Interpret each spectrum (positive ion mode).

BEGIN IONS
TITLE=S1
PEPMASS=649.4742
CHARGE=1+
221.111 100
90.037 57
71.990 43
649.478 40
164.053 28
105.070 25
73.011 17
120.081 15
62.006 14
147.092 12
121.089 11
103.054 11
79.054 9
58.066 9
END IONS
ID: Not annotated. Observed at 2.7 min. CE 53.

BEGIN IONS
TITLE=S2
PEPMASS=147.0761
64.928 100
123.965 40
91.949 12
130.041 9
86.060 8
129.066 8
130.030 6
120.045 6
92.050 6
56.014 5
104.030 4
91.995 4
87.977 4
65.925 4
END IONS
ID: Composition C5H11N2O3+; not identified further. Some main peaks are unassigned, so the spectrum may be mixed. Observed at 2.7 min. CE 53.

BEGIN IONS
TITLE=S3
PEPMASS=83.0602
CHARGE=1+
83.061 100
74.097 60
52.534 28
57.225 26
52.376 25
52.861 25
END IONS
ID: Composition C4H7N2+; not identified further. This scan alone may not settle the call. Some main peaks are unassigned, so the spectrum may be mixed. Observed at 2.7 min. CE 53.

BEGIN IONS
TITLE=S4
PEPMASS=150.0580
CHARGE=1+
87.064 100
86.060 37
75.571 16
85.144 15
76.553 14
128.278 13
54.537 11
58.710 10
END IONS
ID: C5H12NO2S+; most likely C5H11NO2S as [M+H]+. No structure assigned. Some main peaks are unassigned, so the spectrum may be mixed. Observed at 2.6 min. CE 53.

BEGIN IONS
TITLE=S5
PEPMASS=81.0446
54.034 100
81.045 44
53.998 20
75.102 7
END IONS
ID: C4H5N2+; most likely C4H4N2 as [M+H]+. No structure assigned. (p = 0.87). Observed at 2.7 min. CE 53.
Structure candidates for C4H4N2 [M+H]+, most likely first: Pyrimidine, c1cncnc1 41%; Pyrazine, c1cnccn1 27%; Pyridazine, c1ccnnc1 10%; not listed 22%
Annotated peaks: 54.034 = C3H4N+ (loss of HCN); 81.045 = precursor

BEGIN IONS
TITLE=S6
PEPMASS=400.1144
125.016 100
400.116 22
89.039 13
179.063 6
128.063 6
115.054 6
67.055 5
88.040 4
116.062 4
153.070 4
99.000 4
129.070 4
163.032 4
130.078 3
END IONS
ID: Ranked ion formulas (unconfirmed): C18H23ClNO7+ 0.32; C17H23NO8P+ 0.17. Observed at 2.7 min. CE 53.

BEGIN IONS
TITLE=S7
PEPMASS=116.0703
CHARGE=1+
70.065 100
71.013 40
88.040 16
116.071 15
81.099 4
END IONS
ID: C5H10NO2+; most likely C5H9NO2 as [M+H]+. No structure assigned. (p = 0.88). Observed at 2.7 min. CE 53.
Structure candidates for C5H9NO2 [M+H]+, most likely first: Proline, O=C(O)C1CCCN1 41%; not listed 59%
Annotated peaks: 70.065 = C4H8N+ (loss of CH2O2); 71.013 = C3H3O2+ (loss of C2H7N); 88.040 = C3H6NO2+ (loss of C2H4); 116.071 = precursor

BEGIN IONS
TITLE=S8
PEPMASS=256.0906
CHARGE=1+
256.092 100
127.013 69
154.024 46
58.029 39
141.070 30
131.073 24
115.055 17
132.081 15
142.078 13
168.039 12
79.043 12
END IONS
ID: Composition C13H17ClNO2+; not identified further. The selected precursor is its M+2 isotope peak. Observed at 2.6 min. CE 53.

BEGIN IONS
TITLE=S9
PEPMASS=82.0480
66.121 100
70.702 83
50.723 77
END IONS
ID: Composition C4H5N2+; not identified further. The selected precursor is its M+1 isotope peak. Observed at 2.6 min. CE 53.

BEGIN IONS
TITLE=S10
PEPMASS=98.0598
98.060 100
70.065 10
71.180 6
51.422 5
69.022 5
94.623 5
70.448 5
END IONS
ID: Composition C5H8NO+; not identified further. This scan alone may not settle the call. Observed at 2.7 min. CE 53.

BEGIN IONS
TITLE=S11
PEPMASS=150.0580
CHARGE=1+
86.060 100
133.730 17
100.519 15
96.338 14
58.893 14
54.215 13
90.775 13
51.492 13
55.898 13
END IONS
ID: C5H12NO2S+; most likely C5H11NO2S as [M+H]+. No structure assigned. Some main peaks are unassigned, so the spectrum may be mixed. Observed at 2.6 min. CE 53.

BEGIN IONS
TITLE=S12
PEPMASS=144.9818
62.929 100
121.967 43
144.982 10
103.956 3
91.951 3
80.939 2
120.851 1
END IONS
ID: Reads as inorganic or metal-containing ion. (p = 0.80). Observed at 2.7 min. CE 53.

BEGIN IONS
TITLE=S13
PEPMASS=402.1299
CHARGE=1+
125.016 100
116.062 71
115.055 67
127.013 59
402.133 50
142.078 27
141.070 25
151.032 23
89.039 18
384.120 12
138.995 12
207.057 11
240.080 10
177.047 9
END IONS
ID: Losses from the precursor: H2O to 384.120. Observed at 2.7 min. CE 53.

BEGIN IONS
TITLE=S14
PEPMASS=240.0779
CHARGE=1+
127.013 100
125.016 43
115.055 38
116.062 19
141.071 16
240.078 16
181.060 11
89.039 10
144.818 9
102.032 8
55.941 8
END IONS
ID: Tentative composition C12H15ClNO2+. (p = 0.75) The spectrum may be mixed. Observed at 2.6 min. CE 53.
Annotated peaks: 89.039 = C7H5+; 115.055 = C9H7+; 116.062 = C9H8+•; 125.016 = C7H6Cl+; 141.071 = C11H9+ (loss of CH6ClNO2); 240.078 = precursor

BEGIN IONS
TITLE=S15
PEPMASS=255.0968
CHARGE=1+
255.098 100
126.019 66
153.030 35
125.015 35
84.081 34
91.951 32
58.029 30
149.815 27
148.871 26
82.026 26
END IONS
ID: Tentative composition C13H17ClNO2+. The selected precursor is its M+1 isotope peak. Observed at 2.6 min. CE 53.

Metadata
Organism: Rattus norvegicus
Mass spectrometer: Thermo Q Exactive Orbitrap
Preparation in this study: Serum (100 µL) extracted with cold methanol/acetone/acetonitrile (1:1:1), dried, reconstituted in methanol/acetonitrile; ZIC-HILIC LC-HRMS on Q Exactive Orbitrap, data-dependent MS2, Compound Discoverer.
Treatment: fluoxetine
Health: control (group housed)
Time: 3 weeks treatment
Material: serum
Dose: 15 mg/kg/day
Data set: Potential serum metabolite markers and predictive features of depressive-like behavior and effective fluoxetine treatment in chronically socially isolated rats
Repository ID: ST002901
